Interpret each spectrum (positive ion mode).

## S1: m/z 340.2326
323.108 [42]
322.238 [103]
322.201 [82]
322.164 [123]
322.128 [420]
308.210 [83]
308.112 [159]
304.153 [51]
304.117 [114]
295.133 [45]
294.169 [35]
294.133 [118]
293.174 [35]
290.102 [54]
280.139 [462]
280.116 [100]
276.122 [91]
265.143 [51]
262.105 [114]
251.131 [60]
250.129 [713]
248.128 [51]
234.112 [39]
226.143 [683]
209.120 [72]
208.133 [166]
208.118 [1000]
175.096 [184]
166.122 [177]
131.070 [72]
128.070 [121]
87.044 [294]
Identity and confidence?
Ion formula probably C15H34NO7+. A better scan would help confirm this. Retention time: 3.6 min.

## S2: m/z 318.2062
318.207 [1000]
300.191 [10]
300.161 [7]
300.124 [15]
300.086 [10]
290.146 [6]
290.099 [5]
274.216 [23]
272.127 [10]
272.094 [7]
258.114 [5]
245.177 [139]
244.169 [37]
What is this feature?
Mass differences fit CO2 to 274.216. Ranked ion formulas (unconfirmed): C19H28NO3+, score 0.65. The first would be C19H27NO3 as [M+H]+. Assuming C19H28NO3+: assigned ions: 274.216 C18H28NO+, 244.169 C16H22NO+. Retention time: 3.4 min.

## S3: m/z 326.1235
326.119 [401] (C15H20NO7+ (precursor))
308.220 [22]
308.185 [42]
308.149 [115]
308.111 [283] (C15H18NO6+ loss of H2O)
294.131 [21]
294.095 [75] (C14H16NO6+ loss of CH4O)
290.137 [34]
290.101 [144] (C15H16NO5+ loss of 2 H2O)
281.100 [21]
280.157 [31]
280.117 [99] (C14H18NO5+ loss of CH2O2)
276.085 [87] (C14H14NO5+ loss of CH6O2)
266.138 [31]
266.102 [1000] (C13H16NO5+ loss of C2H4O2)
264.122 [52] (C14H18NO4+ loss of CH2O3)
262.145 [25]
262.107 [75] (C14H16NO4+ loss of CH2O2 + H2O)
258.133 [36]
252.122 [29]
248.124 [22]
248.091 [291] (C13H14NO4+ loss of C2H6O3)
246.111 [21]
236.128 [26]
234.112 [34]
232.097 [44] (C13H14NO3+ loss of C2H6O4)
220.095 [25]
212.128 [33]
206.081 [94] (C11H12NO3+)
Best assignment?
[M+H]+ of C15H19NO7; a weak lead is O=C(O)CCCC(NC(Cc1ccc(O)cc1)C(=O)O)C(=O)O or something close to it. (p = 0.55). Retention time: 3.3 min.
Structure candidates for C15H19NO7 [M+H]+, most likely first: 27% O=C(O)CCCC(NC(Cc1ccc(O)cc1)C(=O)O)C(=O)O | 18% CC(=O)OC(C)C(NC(Cc1ccc(O)cc1)C(=O)O)C(=O)O | 55% other

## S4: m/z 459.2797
442.199 [104]
441.158 [256]
177.110 [122]
163.049 [109]
147.096 [112]
133.085 [745] (C6H13O3+ (piece *CCOCCOCCO))
122.997 [110]
120.072 [103]
107.113 [104]
107.070 [198] (C4H11O3+ (piece *OCCOCCO))
103.918 [112]
97.860 [96]
89.059 [1000] (C4H9O2+ (piece *CCOCCO))
81.913 [124]
54.958 [107]
Annotation?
Likely decaethylene glycol, OCCOCCOCCOCCOCCOCCOCCOCCOCCOCCO (C20H42O11, [M+H]+). Class: Organooxygen compounds. (p = 0.81). Retention time: 3.7 min.
Structure candidates for C20H42O11 [M+H]+, most likely first: 81% decaethylene glycol, OCCOCCOCCOCCOCCOCCOCCOCCOCCOCCO | 19% other

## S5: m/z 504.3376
486.180 [167]
472.166 [72]
459.276 [55]
458.180 [68]
422.159 [28]
352.660 [27]
259.094 [24]
235.168 [26]
221.137 [47] (C10H21O5+)
220.267 [24]
219.099 [24]
217.084 [25]
201.190 [22]
193.140 [23]
186.128 [27]
184.073 [44]
183.102 [22]
181.230 [23]
177.111 [282] (C8H17O4+)
173.095 [27]
172.970 [22]
152.070 [29]
141.054 [28]
133.085 [1000] (C6H13O3+)
131.069 [45] (C6H11O3+)
130.085 [27]
124.075 [26]
119.085 [22]
107.069 [73] (C4H11O3+)
100.968 [21]
98.047 [25]
96.900 [23]
96.894 [23]
89.059 [880] (C4H9O2+)
87.043 [51] (C4H7O2+)
86.096 [41]
What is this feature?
Tentatively CCOCCOCCOCCOCCOCCOCCOCCOCCOCCOCCO (C22H46O11, [M+NH4]+). Class: Organooxygen compounds. (p = 0.61). Retention time: 3.7 min.
Structure candidates for C22H46O11 [M+NH4]+, most likely first: 61% CCOCCOCCOCCOCCOCCOCCOCCOCCOCCOCCO | 3% OCCOCCOCCOCCOCCCCOCCOCCOCCOCCOCCO | 36% other

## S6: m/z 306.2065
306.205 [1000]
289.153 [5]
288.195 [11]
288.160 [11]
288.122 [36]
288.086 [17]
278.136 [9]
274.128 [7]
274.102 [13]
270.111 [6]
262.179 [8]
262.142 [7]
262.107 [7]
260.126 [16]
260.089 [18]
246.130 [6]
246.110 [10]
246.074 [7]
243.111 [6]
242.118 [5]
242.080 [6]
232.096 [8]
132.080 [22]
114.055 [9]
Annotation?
Mass differences fit H2O to 288.195. Fragments with one fitting formula: 132.080 C9H10N+, 114.055 C5H8NO2+. Retention time: 3.4 min.

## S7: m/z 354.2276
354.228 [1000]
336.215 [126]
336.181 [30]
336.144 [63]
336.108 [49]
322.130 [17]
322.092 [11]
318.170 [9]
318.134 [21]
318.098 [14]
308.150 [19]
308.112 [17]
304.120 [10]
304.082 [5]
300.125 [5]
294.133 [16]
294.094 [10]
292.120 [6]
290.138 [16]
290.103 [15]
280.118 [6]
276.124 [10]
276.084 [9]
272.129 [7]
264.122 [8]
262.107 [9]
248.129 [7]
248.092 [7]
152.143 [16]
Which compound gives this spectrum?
Ion formula probably C19H32NO5+. Another ion of the same compound would help confirm this. Retention time: 3.3 min.

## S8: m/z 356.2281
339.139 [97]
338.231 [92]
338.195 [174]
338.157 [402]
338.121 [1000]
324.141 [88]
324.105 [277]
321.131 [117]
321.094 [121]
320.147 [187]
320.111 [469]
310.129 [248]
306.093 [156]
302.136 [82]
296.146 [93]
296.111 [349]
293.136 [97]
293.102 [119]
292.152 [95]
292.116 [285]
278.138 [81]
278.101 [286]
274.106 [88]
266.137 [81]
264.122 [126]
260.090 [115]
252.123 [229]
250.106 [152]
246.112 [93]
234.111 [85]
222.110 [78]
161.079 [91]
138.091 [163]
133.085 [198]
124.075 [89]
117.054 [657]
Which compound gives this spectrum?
Fragments with one fitting formula: 138.091 C8H12NO+, 133.085 C6H13O3+, 117.054 C5H9O3+. Possible markers: 133.085 (polyethylene glycol unit). Retention time: 3.4 min.

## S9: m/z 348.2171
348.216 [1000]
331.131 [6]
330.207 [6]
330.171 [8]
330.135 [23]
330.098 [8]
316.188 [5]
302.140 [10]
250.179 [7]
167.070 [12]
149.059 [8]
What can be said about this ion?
Ion formula probably C20H30NO4+. Retention time: 3.5 min.

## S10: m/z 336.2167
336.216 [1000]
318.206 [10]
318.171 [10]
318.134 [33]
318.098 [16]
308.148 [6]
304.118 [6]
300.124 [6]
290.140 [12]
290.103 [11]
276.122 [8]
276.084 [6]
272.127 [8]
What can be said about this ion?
Likely calcium adduct ion: CaC13H34N3O4+. (p = 0.58). Retention time: 3.6 min.

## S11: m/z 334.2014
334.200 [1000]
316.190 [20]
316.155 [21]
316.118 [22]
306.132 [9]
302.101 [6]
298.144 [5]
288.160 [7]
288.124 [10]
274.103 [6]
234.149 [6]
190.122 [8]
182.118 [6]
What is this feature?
Ion formula probably C19H28NO4+. Retention time: 3.3 min.

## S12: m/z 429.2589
429.254 [272] (C21H37N2O7+ (precursor))
423.180 [71]
411.247 [1000] (C21H35N2O6+ loss of H2O)
411.150 [113]
393.238 [618] (C21H33N2O5+ loss of 2 H2O)
382.219 [128]
375.226 [217] (C21H31N2O4+ loss of 3 H2O)
318.708 [53]
314.973 [49]
314.179 [50]
295.302 [48]
280.277 [50]
279.781 [59]
208.051 [52]
202.108 [82]
186.199 [57]
166.085 [108]
163.058 [51]
160.178 [52]
99.033 [77]
95.043 [48]
92.895 [57]
66.077 [47]
58.988 [50]
55.065 [43]
Which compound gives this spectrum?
Likely formula C21H36N2O7 ([M+H]+, ion C21H37N2O7+). A better scan would help confirm this. (p = 0.86). Retention time: 3.6 min.

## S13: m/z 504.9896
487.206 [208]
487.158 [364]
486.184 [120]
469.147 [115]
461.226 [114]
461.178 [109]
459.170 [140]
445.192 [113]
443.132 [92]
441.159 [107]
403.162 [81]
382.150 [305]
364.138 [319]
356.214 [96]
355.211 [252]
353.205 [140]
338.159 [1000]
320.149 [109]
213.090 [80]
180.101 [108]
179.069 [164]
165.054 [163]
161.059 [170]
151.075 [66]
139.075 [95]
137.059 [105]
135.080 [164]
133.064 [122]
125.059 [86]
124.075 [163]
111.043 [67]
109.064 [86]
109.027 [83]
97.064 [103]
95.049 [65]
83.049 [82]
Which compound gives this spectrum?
Fragments with one fitting formula: 135.080 C9H11O+, 125.059 C7H9O2+, 124.075 C7H10NO+, 111.043 C6H7O2+, 109.064 C7H9O+, 97.064 C6H9O+, 95.049 C6H7O+, 83.049 C5H7O+. Retention time: 3.4 min.

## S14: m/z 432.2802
415.254 [42]
371.227 [27]
327.202 [20]
239.148 [20]
221.138 [32]
177.112 [258] (C8H17O4+ (piece *CCOCCOCCOCCO))
151.096 [25]
133.085 [1000] (C6H13O3+ (piece *CCOCCOCCO))
131.070 [27]
130.086 [24]
107.070 [75] (C4H11O3+ (piece *OCCOCCO))
89.059 [884] (C4H9O2+ (piece *CCOCCO))
87.044 [52] (C4H7O2+)
What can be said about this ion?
Likely Nonaethylene glycol, OCCOCCOCCOCCOCCOCCOCCOCCOCCO (C18H38O10, [M+NH4]+). Class: Organooxygen compounds. (p = 0.88). Retention time: 3.5 min.
Structure candidates for C18H38O10 [M+NH4]+, most likely first: 88% Nonaethylene glycol, OCCOCCOCCOCCOCCOCCOCCOCCOCCO | 12% other

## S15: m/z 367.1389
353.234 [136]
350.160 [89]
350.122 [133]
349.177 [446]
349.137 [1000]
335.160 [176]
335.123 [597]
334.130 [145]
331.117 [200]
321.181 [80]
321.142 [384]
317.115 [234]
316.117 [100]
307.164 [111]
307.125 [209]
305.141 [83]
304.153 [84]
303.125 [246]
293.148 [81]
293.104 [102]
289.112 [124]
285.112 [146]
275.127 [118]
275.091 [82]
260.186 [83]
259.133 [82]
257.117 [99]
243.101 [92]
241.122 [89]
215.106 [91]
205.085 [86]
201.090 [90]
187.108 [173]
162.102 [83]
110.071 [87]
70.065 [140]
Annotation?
Mass differences fit 2 H2O to 331.117. Fragments with one fitting formula: 162.102 C9H12N3+, 110.071 C5H8N3+, 70.065 C4H8N+. Retention time: 3.6 min.

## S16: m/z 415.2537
397.172 [182]
397.128 [190]
397.094 [64]
387.152 [52]
387.112 [110]
383.124 [89]
379.120 [65]
371.155 [101]
369.176 [65]
369.142 [149]
355.153 [86]
355.120 [72]
353.147 [56]
351.160 [66]
351.123 [112]
341.139 [61]
337.112 [66]
327.123 [62]
325.141 [86]
323.127 [107]
309.112 [96]
281.116 [64]
255.100 [52]
251.106 [62]
241.121 [59]
241.083 [52]
213.090 [56] (C14H13O2+)
177.111 [104] (C8H17O4+)
161.095 [55] (C11H13O+)
151.075 [55] (C9H11O2+)
133.085 [802] (C6H13O3+)
107.070 [79] (C4H11O3+)
89.059 [1000] (C4H9O2+)
87.043 [63] (C4H7O2+)
86.095 [55]
83.049 [52] (C5H7O+)
Best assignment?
Tentatively Nonaethylene glycol, OCCOCCOCCOCCOCCOCCOCCOCCOCCO (C18H38O10, [M+H]+). Class: Organooxygen compounds. (p = 0.58). Retention time: 3.5 min.
Structure candidates for C18H38O10 [M+H]+, most likely first: 58% Nonaethylene glycol, OCCOCCOCCOCCOCCOCCOCCOCCOCCO | 42% other

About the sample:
Source given for the study: environmental samples
MS platform: LTQ Orbitrap Elite
Run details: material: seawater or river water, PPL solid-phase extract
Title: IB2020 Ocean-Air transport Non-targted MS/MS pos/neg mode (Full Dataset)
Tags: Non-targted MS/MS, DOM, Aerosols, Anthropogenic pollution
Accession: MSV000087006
